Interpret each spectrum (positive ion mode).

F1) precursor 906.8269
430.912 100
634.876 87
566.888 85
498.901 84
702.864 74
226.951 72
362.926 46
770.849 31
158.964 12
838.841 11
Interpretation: Probably not a sample metabolite as such: salt cluster ion, C13H13O26Na14+. RT 15.7 min.

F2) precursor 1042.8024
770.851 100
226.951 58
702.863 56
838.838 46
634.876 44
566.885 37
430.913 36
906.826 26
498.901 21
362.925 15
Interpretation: Probably not a sample metabolite as such: salt cluster ion, C15H13O28F3Na15+. RT 15.2 min.

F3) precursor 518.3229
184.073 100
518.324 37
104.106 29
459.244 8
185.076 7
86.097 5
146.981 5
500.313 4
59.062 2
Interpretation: Ion C26H49NO7P+, likely [M+H]+ of C26H48NO7P; structure open. Likely class: Glycerophospholipids. RT 12.1 min.
Annotated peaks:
- 86.097 C5H12N+
- 104.106 C5H14NO+
- 184.073 C5H15NO4P+
- 518.324 C26H49NO7P+ precursor

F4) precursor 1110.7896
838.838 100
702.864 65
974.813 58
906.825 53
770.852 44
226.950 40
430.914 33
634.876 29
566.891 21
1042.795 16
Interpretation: Probably not a sample metabolite as such: salt cluster ion, C16H12O28F6Na15+. RT 15.3 min.

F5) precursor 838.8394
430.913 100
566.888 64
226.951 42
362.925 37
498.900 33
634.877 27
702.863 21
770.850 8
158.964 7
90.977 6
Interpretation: Probably not a sample metabolite as such: salt cluster ion, C12H8O20F6Na11+. RT 15.7 min.

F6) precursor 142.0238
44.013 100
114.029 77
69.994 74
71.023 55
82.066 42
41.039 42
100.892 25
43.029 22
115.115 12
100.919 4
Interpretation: Tentative composition C4H4N3O3+. RT 14.6 min.
Annotated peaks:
- 44.013 CH2NO+ (C3H2N2O2 lost)
- 71.023 C2H3N2O+ (C2HNO2 lost)
- 114.029 C3H4N3O2+ (CO lost)

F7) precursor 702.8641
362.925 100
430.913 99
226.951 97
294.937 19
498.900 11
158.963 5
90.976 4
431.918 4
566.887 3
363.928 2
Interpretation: Probably not a sample metabolite as such: salt cluster ion, C10H10O20Na11+. RT 15.7 min.

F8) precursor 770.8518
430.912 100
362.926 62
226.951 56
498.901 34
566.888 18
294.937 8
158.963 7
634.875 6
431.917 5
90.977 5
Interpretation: Probably not a sample metabolite as such: salt cluster ion, C11H7O18F6Na10+. RT 15.2 min.

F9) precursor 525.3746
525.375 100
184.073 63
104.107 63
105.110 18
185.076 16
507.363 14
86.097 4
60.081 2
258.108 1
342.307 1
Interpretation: Neutral losses: H2O to 507.363. Small ions: 104.107 C5H14NO+, 86.097 C5H12N+. RT 13.1 min.

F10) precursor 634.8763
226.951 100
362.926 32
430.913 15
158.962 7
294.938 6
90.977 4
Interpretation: Reads as inorganic or metal-containing ion. RT 15.1 min.

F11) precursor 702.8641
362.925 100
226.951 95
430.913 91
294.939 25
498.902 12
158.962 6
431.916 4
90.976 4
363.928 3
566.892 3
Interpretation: Probably not a sample metabolite as such: salt cluster ion, C10H6O16F6Na9+. RT 15.1 min.

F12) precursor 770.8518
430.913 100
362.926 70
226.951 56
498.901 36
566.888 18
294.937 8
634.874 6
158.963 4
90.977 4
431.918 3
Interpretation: Probably not a sample metabolite as such: salt cluster ion, C11H7O18F6Na10+. RT 15.7 min.

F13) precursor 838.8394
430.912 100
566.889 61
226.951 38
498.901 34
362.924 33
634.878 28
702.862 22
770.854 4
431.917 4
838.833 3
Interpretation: Probably not a sample metabolite as such: salt cluster ion, C12H8O20F6Na11+. RT 15.2 min.

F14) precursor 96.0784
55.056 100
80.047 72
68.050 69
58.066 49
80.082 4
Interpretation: Small ions: 58.066 C3H8N+. RT 14.9 min.

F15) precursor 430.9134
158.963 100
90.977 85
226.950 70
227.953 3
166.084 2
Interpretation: Reads as inorganic or metal-containing ion. RT 15.0 min.

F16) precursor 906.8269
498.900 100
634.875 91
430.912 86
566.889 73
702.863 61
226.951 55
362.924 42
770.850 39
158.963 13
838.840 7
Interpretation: Probably not a sample metabolite as such: salt cluster ion, C13H13O26Na14+. RT 15.2 min.

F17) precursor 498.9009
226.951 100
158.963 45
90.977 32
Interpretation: Probably not a sample metabolite as such: salt cluster ion, C7H3O10F6Na6+. RT 15.1 min.

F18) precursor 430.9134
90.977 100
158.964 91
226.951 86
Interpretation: Reads as inorganic or metal-containing ion. RT 15.5 min.

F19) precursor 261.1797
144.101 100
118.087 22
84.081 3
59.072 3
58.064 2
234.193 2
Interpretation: Composition C12H25N2O4+; not identified further. This scan alone may not settle the call. RT 14.7 min.
Annotated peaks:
- 118.087 C5H12NO2+ (C7H13NO2 lost)
- 144.101 C7H14NO2+ (C5H11NO2 lost)

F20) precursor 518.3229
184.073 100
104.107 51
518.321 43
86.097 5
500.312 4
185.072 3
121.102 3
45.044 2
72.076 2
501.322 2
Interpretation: Ion C26H49NO7P+, likely [M+H]+ of C26H48NO7P; structure open. RT 12.7 min.
Annotated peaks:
- 86.097 C5H12N+
- 104.107 C5H14NO+
- 184.073 C5H15NO4P+
- 500.312 C26H47NO6P+ (H2O lost)
- 518.321 C26H49NO7P+ precursor

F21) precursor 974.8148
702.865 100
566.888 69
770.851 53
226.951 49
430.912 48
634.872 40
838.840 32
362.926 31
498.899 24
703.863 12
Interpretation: Probably not a sample metabolite as such: salt cluster ion, C14H14O28Na15+. RT 15.2 min.

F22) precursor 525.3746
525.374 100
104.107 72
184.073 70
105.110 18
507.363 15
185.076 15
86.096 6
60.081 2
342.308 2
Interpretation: Composition C26H55NO7P+; not identified further. Likely class: Glycerophospholipids. The selected precursor is its M+1 isotope peak. RT 12.5 min.

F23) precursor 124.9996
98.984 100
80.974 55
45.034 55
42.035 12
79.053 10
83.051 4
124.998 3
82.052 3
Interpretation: Ion C2H6O4P+, likely [M+H]+ of C2H5O4P; structure open. RT 13.3 min.
Structure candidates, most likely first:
- O=P1(O)OCCO1 as [M+H]+ 0.22
- 2-Hydroxyethyl phosphate, O=P(O)(O)OCCO as [M+H-H2O]+ 0.08
- not listed 0.70
Annotated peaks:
- 45.034 C2H5O+ (HPO3 lost)
- 80.974 H2O3P+ (C2H4O lost)
- 98.984 H4O4P+ (C2H2 lost)

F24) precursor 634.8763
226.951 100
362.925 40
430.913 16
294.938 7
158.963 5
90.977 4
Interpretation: Reads as inorganic or metal-containing ion. RT 15.6 min.

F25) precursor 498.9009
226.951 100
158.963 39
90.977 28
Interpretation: Reads as inorganic or metal-containing ion. RT 15.7 min.

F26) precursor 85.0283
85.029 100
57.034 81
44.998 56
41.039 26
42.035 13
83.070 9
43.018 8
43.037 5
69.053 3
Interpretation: Neutral losses: CO to 57.034, CO2 to 41.039. Small ions: 57.034 C3H5O+, 43.018 C2H3O+, 41.039 C3H5+. RT 14.7 min.

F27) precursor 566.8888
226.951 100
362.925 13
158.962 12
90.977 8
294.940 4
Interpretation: Reads as inorganic or metal-containing ion. RT 15.0 min.

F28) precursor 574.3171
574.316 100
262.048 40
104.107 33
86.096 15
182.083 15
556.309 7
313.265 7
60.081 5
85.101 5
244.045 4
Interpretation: Neutral losses: H2O to 556.309. Small ions: 104.107 C5H14NO+, 86.096 C5H12N+, 85.101 C6H13+, 60.081 C3H10N+. RT 13.0 min.

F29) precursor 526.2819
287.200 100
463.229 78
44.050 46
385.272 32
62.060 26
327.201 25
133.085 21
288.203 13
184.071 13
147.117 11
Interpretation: Small ions: 147.117 C11H15+, 62.060 C2H8NO+, 44.050 C2H6N+. RT 14.6 min.

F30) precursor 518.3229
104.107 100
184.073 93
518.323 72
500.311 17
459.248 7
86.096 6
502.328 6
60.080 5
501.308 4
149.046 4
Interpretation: Ion C26H49NO7P+, likely [M+H]+ of C26H48NO7P; structure open. Likely class: Glycerophospholipids. RT 13.2 min.
Annotated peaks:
- 60.080 C3H10N+
- 86.096 C5H12N+
- 104.107 C5H14NO+
- 184.073 C5H15NO4P+
- 459.248 C23H40O7P+ (C3H9N lost)
- 500.311 C26H47NO6P+ (H2O lost)
- 518.323 C26H49NO7P+ precursor

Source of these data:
Species: Homo sapiens
Acquired on: 6545 Q-TOF LC/MS
Study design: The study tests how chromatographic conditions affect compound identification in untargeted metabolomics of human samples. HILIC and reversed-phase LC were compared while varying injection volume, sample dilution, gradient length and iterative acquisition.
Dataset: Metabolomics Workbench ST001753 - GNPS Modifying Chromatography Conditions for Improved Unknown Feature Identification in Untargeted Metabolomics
Tags: GNPS
